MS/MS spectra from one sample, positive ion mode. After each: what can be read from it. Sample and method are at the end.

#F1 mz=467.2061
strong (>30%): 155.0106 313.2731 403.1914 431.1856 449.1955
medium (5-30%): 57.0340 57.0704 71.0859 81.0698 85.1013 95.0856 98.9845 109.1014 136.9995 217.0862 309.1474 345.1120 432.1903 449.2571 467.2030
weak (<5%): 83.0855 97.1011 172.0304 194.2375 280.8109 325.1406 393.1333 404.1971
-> Neutral losses: H2O to 449.1955, 2 H2O to 431.1856, CH2O2 + H2O to 403.1914. Small ions: 109.1014 C8H13+, 95.0856 C7H11+, 85.1013 C6H13+, 81.0698 C6H9+, 71.0859 C5H11+, 57.0704 C4H9+, 57.0340 C3H5O+. No confident formula. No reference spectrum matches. RT 11.6 min.

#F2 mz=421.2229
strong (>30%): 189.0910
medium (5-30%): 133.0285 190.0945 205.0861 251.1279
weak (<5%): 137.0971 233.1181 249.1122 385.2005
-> Ion formula probably C23H33O7+. This scan alone may not settle the call. RT 11.8 min.
Peak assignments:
385.2005 C23H29O5+
251.1279 C14H19O4+
205.0861 C12H13O3+
189.0910 C12H13O2+
133.0285 C8H5O2+

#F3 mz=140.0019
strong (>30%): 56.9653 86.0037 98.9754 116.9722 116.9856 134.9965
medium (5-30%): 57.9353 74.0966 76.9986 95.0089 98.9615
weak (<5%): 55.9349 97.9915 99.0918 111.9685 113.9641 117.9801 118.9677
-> Likely inorganic or metal-containing ion. RT 11.5 min.

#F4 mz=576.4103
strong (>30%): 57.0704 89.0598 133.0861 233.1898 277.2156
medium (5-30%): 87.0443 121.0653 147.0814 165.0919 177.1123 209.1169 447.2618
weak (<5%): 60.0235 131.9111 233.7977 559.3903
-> Tentatively Anapoe-X-114, CC(C)(C)CC(C)(C)c1ccc(OCCOCCOCCOCCOCCOCCOCCOCCO)cc1 (C30H54O9, [M+NH4]+). RT 11.8 min.
Peak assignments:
277.2156 C18H29O2+
233.1898 C16H25O+
209.1169 C12H17O3+
177.1123 C8H17O4+
165.0919 C10H13O2+
147.0814 C10H11O+
133.0861 C6H13O3+
121.0653 C8H9O+
89.0598 C4H9O2+
87.0443 C4H7O2+
57.0704 C4H9+
Structure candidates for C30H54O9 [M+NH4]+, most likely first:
Anapoe-X-114, CC(C)(C)CC(C)(C)c1ccc(OCCOCCOCCOCCOCCOCCOCCOCCO)cc1: 0.53
CCCCCCCCc1ccc(OCCOCCOCCOCCOCCOCCOCCOCCO)cc1: 0.11
something else: 0.36

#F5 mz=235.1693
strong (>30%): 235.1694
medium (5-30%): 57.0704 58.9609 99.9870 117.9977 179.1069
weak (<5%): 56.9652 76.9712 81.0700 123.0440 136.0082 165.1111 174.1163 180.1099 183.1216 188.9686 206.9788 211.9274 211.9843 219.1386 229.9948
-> C15H23O2+; most likely C15H22O2 as [M+H]+. No structure assigned. RT 11.7 min.
Peak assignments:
235.1694 C15H23O2+ precursor
179.1069 C11H15O2+
123.0440 C7H7O2+
57.0704 C4H9+
Structure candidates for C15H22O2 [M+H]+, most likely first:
3,5-Ditert-butyl-4-hydroxybenzaldehyde, CC(C)(C)c1cc(C=O)cc(C(C)(C)C)c1O: 0.34
Petasol, C=C(C)C1CC2(C)C(=CC1=O)CCC(O)C2C: 0.23
3,5-Di-tert-butylsalicylaldehyde, CC(C)(C)c1cc(C=O)c(O)c(C(C)(C)C)c1: 0.05
something else: 0.38

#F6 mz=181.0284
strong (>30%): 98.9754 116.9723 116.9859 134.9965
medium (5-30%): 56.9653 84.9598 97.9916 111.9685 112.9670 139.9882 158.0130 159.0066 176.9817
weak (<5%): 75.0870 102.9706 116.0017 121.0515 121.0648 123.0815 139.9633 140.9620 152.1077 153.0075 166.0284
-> Likely inorganic or metal-containing ion. RT 11.5 min.

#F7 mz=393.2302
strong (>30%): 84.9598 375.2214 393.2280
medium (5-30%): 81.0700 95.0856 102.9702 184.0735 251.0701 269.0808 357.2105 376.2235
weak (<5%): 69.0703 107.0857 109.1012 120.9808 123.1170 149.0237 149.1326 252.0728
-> Small ions: 95.0856 C7H11+, 81.0700 C6H9+. No confident formula. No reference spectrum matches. RT 11.8 min.

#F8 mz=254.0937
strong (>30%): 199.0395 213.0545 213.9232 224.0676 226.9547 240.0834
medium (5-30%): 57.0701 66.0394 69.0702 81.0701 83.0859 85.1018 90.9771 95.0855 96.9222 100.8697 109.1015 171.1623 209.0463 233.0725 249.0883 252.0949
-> Small ions: 109.1015 C8H13+, 95.0855 C7H11+, 85.1018 C6H13+, 83.0859 C6H11+, 81.0701 C6H9+, 69.0702 C5H9+, 57.0701 C4H9+. No confident formula. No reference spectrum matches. RT 11.9 min.

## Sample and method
Instrument: Q-Exactive plus
Method: MS1 resolution 35K, TOP4
Material: NIH standard mixture
Dose: concentration level 1
Run type: standard
Title: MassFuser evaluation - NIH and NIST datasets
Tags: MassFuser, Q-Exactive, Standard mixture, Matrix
